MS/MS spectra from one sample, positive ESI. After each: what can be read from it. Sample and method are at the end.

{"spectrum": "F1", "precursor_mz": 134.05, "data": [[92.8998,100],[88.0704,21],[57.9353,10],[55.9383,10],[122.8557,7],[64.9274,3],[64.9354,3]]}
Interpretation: Likely inorganic or metal-containing ion. Confidence 0.80. Observed at 151 s.

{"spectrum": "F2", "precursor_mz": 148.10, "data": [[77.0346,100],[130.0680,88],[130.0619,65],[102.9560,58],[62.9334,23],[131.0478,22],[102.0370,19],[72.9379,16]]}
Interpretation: Likely inorganic or metal-containing ion. This scan alone may not settle the call. Confidence 0.78. Observed at 151 s.

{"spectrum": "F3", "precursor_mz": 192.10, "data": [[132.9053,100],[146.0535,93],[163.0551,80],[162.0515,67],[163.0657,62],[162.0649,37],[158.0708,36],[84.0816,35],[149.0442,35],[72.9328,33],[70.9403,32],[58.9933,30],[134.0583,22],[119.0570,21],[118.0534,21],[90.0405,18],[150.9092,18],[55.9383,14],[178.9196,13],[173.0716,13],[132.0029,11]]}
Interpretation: Likely inorganic or metal-containing ion. This scan alone may not settle the call. Confidence 0.78. The spectrum may be mixed. Observed at 151 s.

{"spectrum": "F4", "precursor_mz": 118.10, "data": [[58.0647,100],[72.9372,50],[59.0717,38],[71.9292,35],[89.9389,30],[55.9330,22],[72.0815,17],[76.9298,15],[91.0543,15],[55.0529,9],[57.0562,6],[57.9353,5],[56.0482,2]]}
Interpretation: No confident match or formula. Observed at 151 s.

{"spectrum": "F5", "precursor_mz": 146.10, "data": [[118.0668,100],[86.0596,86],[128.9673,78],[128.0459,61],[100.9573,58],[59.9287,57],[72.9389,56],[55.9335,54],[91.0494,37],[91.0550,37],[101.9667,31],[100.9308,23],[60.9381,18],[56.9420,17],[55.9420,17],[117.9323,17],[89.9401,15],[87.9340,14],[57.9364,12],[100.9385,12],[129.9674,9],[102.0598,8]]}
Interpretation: Likely inorganic or metal-containing ion. This scan alone may not settle the call. Confidence 0.78. Observed at 151 s.

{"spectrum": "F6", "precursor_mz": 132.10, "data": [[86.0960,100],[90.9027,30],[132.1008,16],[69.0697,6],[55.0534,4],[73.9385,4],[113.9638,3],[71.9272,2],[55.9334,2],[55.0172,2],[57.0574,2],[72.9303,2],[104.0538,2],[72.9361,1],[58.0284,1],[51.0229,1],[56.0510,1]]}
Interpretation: Fragments with one fitting formula: 86.0960 C5H12N+, 69.0697 C5H9+. Observed at 151 s.

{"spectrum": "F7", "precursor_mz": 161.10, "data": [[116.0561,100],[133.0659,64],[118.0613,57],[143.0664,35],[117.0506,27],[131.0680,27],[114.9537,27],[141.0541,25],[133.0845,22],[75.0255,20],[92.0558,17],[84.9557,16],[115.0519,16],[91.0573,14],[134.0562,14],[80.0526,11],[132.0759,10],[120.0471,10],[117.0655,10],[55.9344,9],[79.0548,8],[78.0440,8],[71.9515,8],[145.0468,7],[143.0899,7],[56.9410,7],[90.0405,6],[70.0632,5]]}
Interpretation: Likely inorganic or metal-containing ion. This scan alone may not settle the call. Confidence 0.78. Observed at 152 s.

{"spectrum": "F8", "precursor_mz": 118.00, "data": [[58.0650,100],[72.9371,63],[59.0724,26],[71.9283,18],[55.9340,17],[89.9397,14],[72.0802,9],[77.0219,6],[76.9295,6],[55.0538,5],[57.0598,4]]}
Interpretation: Likely inorganic or metal-containing ion. Confidence 0.80. Observed at 152 s.

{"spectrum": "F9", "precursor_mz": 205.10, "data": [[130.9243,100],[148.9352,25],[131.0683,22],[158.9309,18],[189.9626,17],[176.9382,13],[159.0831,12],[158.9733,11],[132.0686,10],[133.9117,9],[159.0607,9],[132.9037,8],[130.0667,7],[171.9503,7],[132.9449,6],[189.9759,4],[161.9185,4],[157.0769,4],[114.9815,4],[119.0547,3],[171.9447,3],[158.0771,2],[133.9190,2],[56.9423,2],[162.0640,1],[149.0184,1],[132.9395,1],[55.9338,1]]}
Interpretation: Likely inorganic or metal-containing ion. This scan alone may not settle the call. Confidence 0.78. Observed at 152 s.

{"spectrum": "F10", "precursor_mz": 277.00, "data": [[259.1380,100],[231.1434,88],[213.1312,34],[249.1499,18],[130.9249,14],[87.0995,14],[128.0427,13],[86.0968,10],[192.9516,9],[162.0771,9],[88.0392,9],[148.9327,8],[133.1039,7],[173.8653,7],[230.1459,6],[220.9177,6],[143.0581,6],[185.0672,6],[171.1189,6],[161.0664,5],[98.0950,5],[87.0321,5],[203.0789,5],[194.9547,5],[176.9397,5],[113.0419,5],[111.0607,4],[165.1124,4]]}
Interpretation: Likely inorganic or metal-containing ion. This scan alone may not settle the call. Confidence 0.78. Observed at 152 s.

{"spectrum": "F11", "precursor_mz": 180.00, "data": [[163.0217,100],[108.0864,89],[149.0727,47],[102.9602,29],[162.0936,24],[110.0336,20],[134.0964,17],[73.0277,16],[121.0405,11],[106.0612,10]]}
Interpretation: Likely inorganic or metal-containing ion. This scan alone may not settle the call. Confidence 0.78. Observed at 152 s.

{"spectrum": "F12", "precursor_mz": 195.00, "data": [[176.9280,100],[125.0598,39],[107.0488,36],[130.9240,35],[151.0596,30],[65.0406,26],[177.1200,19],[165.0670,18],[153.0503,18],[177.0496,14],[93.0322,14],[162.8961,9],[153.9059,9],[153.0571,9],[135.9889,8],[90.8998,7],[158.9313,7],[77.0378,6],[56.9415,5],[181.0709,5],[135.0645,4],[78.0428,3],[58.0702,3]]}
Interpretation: Likely inorganic or metal-containing ion. This scan alone may not settle the call. Confidence 0.78. Observed at 152 s.

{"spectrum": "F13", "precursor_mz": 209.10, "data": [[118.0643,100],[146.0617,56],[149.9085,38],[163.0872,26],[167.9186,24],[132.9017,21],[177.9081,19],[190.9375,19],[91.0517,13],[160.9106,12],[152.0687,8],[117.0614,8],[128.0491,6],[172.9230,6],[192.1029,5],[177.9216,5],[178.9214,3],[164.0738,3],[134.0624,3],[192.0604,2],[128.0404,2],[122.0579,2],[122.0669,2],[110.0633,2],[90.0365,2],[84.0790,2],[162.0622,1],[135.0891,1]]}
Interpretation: Likely inorganic or metal-containing ion. This scan alone may not settle the call. Confidence 0.78. Observed at 152 s.

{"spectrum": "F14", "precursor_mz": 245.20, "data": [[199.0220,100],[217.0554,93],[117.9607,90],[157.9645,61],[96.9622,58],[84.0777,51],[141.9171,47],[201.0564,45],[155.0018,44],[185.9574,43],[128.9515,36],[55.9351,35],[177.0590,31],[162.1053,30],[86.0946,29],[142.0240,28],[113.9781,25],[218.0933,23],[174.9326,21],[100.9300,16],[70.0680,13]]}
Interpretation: Likely inorganic or metal-containing ion. This scan alone may not settle the call. Confidence 0.78. Observed at 152 s.

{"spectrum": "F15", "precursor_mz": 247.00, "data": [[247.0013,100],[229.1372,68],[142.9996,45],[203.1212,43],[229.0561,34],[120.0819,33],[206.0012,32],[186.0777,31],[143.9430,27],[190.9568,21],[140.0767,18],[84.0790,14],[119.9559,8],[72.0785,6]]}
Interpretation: Likely inorganic or metal-containing ion. This scan alone may not settle the call. Confidence 0.78. Observed at 153 s.

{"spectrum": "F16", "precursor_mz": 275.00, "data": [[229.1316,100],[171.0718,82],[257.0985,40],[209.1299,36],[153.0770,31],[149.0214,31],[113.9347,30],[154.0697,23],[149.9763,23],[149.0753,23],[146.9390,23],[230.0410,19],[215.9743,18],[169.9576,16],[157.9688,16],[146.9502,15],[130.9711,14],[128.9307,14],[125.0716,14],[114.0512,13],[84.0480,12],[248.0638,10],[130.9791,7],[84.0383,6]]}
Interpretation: Likely inorganic or metal-containing ion. This scan alone may not settle the call. Confidence 0.78. Observed at 153 s.

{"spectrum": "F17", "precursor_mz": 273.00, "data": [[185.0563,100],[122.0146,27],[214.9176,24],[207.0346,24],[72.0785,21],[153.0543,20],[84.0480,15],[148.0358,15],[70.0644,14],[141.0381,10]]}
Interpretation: Likely inorganic or metal-containing ion. This scan alone may not settle the call. Confidence 0.78. Observed at 153 s.

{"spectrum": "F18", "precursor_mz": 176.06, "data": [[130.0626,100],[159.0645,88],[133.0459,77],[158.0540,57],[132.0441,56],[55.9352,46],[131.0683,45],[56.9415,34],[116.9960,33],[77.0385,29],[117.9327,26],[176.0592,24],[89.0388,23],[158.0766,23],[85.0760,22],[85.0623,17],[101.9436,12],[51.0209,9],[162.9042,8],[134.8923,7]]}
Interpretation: Likely inorganic or metal-containing ion. This scan alone may not settle the call. Confidence 0.78. The spectrum may be mixed. Observed at 153 s.

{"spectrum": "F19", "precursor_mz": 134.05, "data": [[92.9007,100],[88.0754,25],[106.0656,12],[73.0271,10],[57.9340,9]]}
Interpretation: Likely inorganic or metal-containing ion. This scan alone may not settle the call. Confidence 0.78. Observed at 154 s.

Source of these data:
Species: Mus musculus
Mass spectrometer: ABI Sciex 5600 TripleTOF
Preparation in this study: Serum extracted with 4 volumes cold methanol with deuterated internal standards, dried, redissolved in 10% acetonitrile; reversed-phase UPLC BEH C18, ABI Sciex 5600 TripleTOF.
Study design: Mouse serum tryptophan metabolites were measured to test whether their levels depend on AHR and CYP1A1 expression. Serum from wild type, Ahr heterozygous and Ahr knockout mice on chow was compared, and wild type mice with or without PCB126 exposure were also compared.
Genotype: Ahr heterozygous (Ahr+/-)
Material: serum
Treatment: none (chow diet)
This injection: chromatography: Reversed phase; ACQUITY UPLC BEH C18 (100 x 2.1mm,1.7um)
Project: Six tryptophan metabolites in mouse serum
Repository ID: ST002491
